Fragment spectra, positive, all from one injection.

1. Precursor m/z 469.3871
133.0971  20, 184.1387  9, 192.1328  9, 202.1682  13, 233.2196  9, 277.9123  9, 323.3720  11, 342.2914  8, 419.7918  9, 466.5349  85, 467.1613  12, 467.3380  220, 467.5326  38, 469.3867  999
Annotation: Tentative composition C26H54NaO5+. Another ion of the same compound would help confirm this. Retention time: 512 s.

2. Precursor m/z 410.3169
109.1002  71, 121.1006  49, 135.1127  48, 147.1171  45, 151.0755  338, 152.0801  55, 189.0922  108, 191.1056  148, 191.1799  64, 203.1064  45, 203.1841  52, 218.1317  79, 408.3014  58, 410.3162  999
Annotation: Small ions: 151.0755 C9H11O2+, 147.1171 C11H15+, 135.1127 C5H15N2O2+, 121.1006 C9H13+. Retention time: 509 s.

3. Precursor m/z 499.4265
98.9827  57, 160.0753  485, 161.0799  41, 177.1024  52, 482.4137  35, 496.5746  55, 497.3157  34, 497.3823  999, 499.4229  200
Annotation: Composition C32H55N2O2+; not identified further. A better scan would help confirm this. Some main peaks are unassigned, so the spectrum may be mixed. Retention time: 517 s.

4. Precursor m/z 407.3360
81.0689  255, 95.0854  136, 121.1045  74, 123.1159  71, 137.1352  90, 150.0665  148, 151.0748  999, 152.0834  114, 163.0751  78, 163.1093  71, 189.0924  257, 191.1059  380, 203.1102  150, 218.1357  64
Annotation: Small ions: 95.0854 C7H11+. Candidate ion formulas, none certain: C22H47O6+, score 0.25. Retention time: 508 s.

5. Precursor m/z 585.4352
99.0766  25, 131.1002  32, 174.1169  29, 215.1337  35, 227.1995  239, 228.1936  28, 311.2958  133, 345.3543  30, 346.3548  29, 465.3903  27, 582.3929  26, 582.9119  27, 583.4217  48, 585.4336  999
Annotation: Tentative composition C33H61O8+. A better scan would help confirm this. Retention time: 512 s.

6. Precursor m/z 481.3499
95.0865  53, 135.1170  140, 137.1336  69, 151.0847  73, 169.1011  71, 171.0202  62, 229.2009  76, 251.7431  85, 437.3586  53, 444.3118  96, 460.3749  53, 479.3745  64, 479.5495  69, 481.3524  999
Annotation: Tentative composition C26H50NaO6+. Another ion of the same compound would help confirm this. Retention time: 505 s.

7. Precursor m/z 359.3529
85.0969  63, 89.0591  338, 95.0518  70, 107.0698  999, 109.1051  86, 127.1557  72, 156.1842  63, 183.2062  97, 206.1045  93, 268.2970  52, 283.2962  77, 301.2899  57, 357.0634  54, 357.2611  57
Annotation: Likely formula C22H46O3 ([M+H]+, ion C22H47O3+). A better scan would help confirm this. Retention time: 515 s.
Peak assignments: 107.0698: C4H11O3+
Candidates for C22H46O3 [M+H]+, with the chance of each: 2-(2-octadecoxyethoxy)ethanol, CCCCCCCCCCCCCCCCCCOCCOCCO: 0.44 | 2-[2-(16-methylheptadecoxy)ethoxy]ethanol, CC(C)CCCCCCCCCCCCCCCOCCOCCO: 0.05 | none of these: 0.51

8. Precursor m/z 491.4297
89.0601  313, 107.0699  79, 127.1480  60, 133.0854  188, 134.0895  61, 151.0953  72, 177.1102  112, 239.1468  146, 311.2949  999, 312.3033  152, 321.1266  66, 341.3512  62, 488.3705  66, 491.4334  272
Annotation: Composition C28H59O6+; not identified further. A better scan would help confirm this. Some main peaks are unassigned, so the spectrum may be mixed. Retention time: 509 s.

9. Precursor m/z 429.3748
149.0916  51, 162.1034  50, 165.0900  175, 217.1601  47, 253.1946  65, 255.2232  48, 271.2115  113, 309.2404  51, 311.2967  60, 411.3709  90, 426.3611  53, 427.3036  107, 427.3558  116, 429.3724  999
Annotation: Composition C29H49O2+; not identified further. A better scan would help confirm this. Retention time: 512 s.

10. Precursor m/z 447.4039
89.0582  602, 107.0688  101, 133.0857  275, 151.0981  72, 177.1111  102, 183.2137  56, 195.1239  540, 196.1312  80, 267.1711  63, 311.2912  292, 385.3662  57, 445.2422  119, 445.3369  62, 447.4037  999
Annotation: Tentative composition C26H55O5+. A better scan would help confirm this. Retention time: 512 s.

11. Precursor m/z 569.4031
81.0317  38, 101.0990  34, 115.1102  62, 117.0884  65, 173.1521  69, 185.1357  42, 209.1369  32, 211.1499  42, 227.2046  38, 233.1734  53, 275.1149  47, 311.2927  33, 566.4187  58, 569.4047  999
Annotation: Tentative composition C30H58NaO8+. A better scan would help confirm this. Retention time: 511 s.

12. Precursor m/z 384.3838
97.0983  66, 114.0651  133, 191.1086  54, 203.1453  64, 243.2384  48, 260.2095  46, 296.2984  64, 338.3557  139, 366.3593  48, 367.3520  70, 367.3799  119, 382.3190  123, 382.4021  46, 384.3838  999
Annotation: Composition C24H50NO2+; not identified further. Retention time: 515 s.

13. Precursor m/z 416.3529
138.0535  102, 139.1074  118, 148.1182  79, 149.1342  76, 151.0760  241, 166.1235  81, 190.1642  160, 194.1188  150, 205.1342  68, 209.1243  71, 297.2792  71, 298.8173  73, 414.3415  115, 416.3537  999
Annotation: Tentative composition C27H46NO2+. Retention time: 506 s.

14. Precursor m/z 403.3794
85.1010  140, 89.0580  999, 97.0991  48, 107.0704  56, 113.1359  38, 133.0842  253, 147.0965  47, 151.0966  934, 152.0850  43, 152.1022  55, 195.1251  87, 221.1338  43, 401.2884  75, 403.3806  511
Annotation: Small ions: 151.0966 C6H15O4+, 107.0704 C4H11O3+, 85.1010 C6H13+. Retention time: 513 s.

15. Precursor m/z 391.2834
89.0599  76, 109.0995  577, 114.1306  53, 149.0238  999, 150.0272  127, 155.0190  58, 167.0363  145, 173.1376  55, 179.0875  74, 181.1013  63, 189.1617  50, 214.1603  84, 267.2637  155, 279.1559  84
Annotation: Composition C24H39O4+; not identified further. A better scan would help confirm this. Retention time: 501 s.

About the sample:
Source: Homo sapiens
Instrument: maXis
Study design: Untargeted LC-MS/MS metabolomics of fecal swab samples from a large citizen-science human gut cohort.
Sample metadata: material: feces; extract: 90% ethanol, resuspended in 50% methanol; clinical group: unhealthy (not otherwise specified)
Data set: AmericanGut3K dataset
